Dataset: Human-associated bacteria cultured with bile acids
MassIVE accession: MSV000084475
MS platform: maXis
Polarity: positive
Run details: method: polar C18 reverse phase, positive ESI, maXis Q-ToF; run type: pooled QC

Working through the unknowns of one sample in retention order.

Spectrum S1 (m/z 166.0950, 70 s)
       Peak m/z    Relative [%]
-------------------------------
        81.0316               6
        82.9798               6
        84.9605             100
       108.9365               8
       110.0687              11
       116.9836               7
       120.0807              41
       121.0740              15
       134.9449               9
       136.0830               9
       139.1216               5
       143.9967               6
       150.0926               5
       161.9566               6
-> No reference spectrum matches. No formula scored well. Losses from the precursor: CH3NO to 121.0740.

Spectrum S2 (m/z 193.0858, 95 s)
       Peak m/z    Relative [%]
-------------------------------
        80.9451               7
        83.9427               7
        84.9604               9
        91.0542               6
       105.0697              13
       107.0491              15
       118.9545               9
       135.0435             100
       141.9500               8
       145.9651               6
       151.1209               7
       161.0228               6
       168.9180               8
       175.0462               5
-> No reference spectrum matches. Ranked ion formulas (unconfirmed): C11H13O3+ 0.64. If C11H13O3+: fragment formulas: 135.0435 C8H7O2+, 107.0491 C7H7O+, 105.0697 C8H9+, 91.0542 C7H7+.

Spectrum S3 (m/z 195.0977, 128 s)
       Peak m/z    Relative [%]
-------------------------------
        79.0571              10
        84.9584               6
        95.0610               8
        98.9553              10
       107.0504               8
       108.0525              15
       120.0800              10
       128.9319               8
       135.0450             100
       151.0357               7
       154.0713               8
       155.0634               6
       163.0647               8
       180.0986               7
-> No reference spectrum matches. No formula scored well. Fragments with one fitting formula: 120.0800 C8H10N+.

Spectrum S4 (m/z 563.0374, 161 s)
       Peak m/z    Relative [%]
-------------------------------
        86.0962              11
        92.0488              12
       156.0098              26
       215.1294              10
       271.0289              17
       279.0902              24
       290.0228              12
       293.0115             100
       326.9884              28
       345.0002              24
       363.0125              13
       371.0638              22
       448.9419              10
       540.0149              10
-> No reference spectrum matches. No formula scored well. Fragments with one fitting formula: 92.0488 C6H6N+, 86.0962 C5H12N+.

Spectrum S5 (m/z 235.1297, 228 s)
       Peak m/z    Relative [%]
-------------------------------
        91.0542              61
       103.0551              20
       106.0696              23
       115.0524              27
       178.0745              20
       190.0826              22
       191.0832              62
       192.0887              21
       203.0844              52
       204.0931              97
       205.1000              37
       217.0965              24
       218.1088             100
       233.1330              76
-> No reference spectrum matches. No formula scored well.

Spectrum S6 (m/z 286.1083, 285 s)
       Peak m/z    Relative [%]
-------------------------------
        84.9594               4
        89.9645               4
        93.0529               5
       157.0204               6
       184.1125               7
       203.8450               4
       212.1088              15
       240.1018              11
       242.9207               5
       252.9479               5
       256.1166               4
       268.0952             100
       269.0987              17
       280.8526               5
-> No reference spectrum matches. Ranked ion formulas (unconfirmed): C16H16NO4+ 0.77. Top candidate: [M+H]+ of C16H15NO4. If C16H16NO4+: fragments: 268.0952 C16H14NO3+, 240.1018 C15H14NO2+, 184.1125 C13H14N+. Losses from the precursor: CH2O2 to 240.1018, C2H2O3 to 212.1088.
